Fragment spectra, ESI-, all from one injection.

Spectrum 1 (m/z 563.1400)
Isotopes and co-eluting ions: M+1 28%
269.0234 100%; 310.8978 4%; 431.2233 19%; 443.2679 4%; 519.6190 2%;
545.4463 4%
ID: Ion formula probably C26H27O14-. Eluted at 91.7 min. Collision energy 35.

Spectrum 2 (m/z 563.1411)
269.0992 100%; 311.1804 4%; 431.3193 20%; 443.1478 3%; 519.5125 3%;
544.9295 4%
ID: The ion is C26H27O14-. This scan alone may not settle the call. The spectrum may be mixed. Eluted at 93.4 min. Collision energy 35.

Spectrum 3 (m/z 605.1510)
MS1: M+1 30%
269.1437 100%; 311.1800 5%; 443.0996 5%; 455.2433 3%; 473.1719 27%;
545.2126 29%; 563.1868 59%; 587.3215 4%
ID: Ion formula probably C28H29O15-. This scan alone may not settle the call. Some main peaks are unassigned, so the spectrum may be mixed. Eluted at 93.1 min. Collision energy 35.

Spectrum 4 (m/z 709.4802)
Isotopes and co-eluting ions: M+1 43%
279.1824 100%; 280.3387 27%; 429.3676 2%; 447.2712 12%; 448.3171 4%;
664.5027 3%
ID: Ion formula probably C40H70O8P-. This scan alone may not settle the call. Eluted at 91.8 min. Collision energy 35.

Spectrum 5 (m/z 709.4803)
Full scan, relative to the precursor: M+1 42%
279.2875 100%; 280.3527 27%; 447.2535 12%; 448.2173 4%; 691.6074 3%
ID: Ion formula probably C40H70O8P-. This scan alone may not settle the call. Some main peaks are unassigned, so the spectrum may be mixed. Eluted at 91.2 min. Collision energy 35.

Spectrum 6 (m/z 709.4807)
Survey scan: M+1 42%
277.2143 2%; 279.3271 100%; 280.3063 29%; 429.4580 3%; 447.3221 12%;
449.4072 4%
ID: Ion formula probably C40H70O8P-. This scan alone may not settle the call. Some main peaks are unassigned, so the spectrum may be mixed. Eluted at 92.9 min. Collision energy 35.

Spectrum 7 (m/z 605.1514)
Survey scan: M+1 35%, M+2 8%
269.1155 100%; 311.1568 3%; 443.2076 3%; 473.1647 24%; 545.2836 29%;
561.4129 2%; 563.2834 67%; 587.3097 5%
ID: Ion formula probably C28H29O15-. This scan alone may not settle the call. Some main peaks are unassigned, so the spectrum may be mixed. Eluted at 91.3 min. Collision energy 35.

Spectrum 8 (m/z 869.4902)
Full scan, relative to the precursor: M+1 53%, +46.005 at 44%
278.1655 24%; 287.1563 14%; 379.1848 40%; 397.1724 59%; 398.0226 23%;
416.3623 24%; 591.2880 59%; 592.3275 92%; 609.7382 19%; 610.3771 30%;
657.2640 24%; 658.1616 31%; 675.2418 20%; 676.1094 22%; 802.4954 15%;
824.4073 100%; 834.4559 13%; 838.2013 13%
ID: Ion formula probably C45H73O16-. This scan alone may not settle the call. Eluted at 91.3 min. Collision energy 35.

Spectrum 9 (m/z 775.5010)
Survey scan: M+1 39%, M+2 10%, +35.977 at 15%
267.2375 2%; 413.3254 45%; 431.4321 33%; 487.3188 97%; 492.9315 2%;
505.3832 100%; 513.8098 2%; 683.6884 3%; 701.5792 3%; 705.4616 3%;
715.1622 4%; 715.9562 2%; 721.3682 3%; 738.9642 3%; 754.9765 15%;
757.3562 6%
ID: Ion formula probably C44H71O11-. This scan alone may not settle the call. Some main peaks are unassigned, so the spectrum may be mixed. Eluted at 92.7 min. Collision energy 35.

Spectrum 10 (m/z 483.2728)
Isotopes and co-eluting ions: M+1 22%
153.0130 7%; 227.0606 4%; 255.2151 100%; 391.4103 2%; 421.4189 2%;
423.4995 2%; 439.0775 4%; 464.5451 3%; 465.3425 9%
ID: Ion formula probably C22H44O9P-. This scan alone may not settle the call. Some main peaks are unassigned, so the spectrum may be mixed. Eluted at 92.9 min. Collision energy 35.

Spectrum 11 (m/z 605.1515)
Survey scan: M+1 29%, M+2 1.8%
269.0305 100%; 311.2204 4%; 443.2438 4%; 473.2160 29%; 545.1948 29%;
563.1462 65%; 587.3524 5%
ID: Ion formula probably C28H29O15-. This scan alone may not settle the call. Eluted at 92.0 min. Collision energy 35.

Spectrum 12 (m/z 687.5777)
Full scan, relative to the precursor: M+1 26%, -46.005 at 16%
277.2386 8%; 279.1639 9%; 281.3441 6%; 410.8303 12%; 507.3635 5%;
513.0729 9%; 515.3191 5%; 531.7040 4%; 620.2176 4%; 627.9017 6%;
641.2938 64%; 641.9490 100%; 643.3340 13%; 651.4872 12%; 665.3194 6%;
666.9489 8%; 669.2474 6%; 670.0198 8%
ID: Ion formula probably C40H79O8-. Some main peaks are unassigned, so the spectrum may be mixed. Eluted at 92.2 min. Collision energy 35.

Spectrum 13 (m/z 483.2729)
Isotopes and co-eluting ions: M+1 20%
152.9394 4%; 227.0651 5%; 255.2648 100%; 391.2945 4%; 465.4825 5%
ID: Ion formula probably C22H44O9P-. This scan alone may not settle the call. Some main peaks are unassigned, so the spectrum may be mixed. Eluted at 91.7 min. Collision energy 35.

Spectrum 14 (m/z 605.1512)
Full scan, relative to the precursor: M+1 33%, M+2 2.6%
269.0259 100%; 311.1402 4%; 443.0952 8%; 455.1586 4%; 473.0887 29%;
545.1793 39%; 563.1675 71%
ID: Ion formula probably C28H29O15-. This scan alone may not settle the call. Eluted at 90.8 min. Collision energy 35.

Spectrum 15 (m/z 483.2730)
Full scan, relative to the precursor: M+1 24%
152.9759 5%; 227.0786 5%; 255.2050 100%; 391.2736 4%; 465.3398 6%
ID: Ion formula probably C22H44O9P-. This scan alone may not settle the call. Some main peaks are unassigned, so the spectrum may be mixed. Eluted at 92.3 min. Collision energy 35.

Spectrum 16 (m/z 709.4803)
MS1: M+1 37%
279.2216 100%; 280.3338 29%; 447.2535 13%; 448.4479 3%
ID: Ion formula probably C40H70O8P-. This scan alone may not settle the call. Some main peaks are unassigned, so the spectrum may be mixed. Eluted at 92.3 min. Collision energy 35.

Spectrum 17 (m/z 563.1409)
269.1552 100% C18H21O2-; 311.1259 3%; 431.2006 26%; 443.3257 3%; 545.5159 3%
ID: C26H27O14-; most likely C26H28O14 as [M-H]-. No structure assigned. This scan alone may not settle the call. The spectrum may be mixed. Eluted at 92.2 min. Collision energy 35.
Possible structures for C26H28O14 [M-H]- (probability): 26% Apiin, O=c1cc(-c2ccc(O)cc2)oc2cc(OC3OC(CO)C(O)C(O)C3OC3OCC(O)(CO)C3O)cc(O)c12; 4% 7-O-[beta-arabinopyranosyl-(1->6)-glucosyl]apigenin, O=c1cc(-c2ccc(O)cc2)oc2cc(OC3OC(COC4OCC(O)C(O)C4O)C(O)C(O)C3O)cc(O)c12; 70% something else

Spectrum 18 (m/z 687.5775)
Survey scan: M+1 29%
342.9278 4%; 501.0995 11%; 522.0460 4%; 543.0617 2%; 566.2014 3%;
622.0394 3%; 623.2233 3%; 630.3358 4%; 641.5356 100% C38H73O7- (loss of C2H6O); 643.0152 13%;
667.0633 3%; 669.0155 2%; 669.9941 3%; 671.9847 2%
ID: Ion formula probably C40H79O8-. Eluted at 91.4 min. Collision energy 35.

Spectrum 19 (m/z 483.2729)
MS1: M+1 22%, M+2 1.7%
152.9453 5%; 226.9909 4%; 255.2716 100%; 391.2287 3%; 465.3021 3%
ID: Ion formula probably C22H44O9P-. Eluted at 91.2 min. Collision energy 35.

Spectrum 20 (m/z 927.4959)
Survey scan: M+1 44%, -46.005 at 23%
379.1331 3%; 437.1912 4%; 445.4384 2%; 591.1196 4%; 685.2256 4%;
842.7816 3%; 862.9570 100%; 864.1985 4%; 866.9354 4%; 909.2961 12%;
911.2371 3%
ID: Ion formula probably C47H75O18-. This scan alone may not settle the call. Some main peaks are unassigned, so the spectrum may be mixed. Eluted at 92.4 min. Collision energy 35.

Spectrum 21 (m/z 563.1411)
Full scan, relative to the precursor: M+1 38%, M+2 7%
269.0670 100% C12H13O7-; 311.1399 4%; 431.1219 23%; 443.1516 6%; 517.4257 2%;
527.2088 2%; 543.0737 4%
ID: The ion is C26H27O14-. This scan alone may not settle the call. Eluted at 91.0 min. Collision energy 35.
Possible structures for C26H28O14 [M-H]- (probability): 12% Apiin, O=c1cc(-c2ccc(O)cc2)oc2cc(OC3OC(CO)C(O)C(O)C3OC3OCC(O)(CO)C3O)cc(O)c12; 3% O=c1cc(-c2ccc(O)cc2)oc2cc(OC3OC(CO)C(OC4OCC(O)(CO)C4O)C(O)C3O)cc(O)c12; 85% something else

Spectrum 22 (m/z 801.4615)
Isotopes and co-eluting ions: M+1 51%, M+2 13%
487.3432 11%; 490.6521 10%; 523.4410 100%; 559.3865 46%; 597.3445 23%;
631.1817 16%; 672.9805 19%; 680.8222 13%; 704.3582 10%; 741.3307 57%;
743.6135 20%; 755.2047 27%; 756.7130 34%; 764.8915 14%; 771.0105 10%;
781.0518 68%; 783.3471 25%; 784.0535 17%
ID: Ion formula probably C41H69O15-. This scan alone may not settle the call. Some main peaks are unassigned, so the spectrum may be mixed. Eluted at 93.0 min. Collision energy 35.

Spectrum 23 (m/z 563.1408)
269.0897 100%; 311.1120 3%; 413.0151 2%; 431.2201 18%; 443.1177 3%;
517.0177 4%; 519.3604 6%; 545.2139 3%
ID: Ion formula probably C26H27O14-. This scan alone may not settle the call. The spectrum may be mixed. Eluted at 92.8 min. Collision energy 35.

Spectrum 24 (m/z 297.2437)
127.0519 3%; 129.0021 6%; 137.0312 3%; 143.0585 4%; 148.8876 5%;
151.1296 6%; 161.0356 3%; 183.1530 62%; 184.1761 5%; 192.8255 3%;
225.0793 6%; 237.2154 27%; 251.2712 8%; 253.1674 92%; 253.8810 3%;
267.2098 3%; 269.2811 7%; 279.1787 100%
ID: Ion formula probably C18H33O3-. Some main peaks are unassigned, so the spectrum may be mixed. Eluted at 91.4 min. Collision energy 35.

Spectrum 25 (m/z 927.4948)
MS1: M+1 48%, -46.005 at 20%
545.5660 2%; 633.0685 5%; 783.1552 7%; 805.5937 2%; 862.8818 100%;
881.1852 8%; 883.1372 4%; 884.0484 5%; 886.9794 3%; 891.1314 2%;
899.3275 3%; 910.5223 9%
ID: Ion formula probably C47H75O18-. This scan alone may not settle the call. Some main peaks are unassigned, so the spectrum may be mixed. Eluted at 92.9 min. Collision energy 35.

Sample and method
Listed for the study as a whole: Petroselinum crispum, blank sample
Acquired on: LTQ-FT (Thermo Fisher Scientific)
Run details: organism: Petroselinum crispum; cultivar: Paramount; tissue: shoot; treatment: greenhouse grown
Data set: LC-MS analysis of parsley
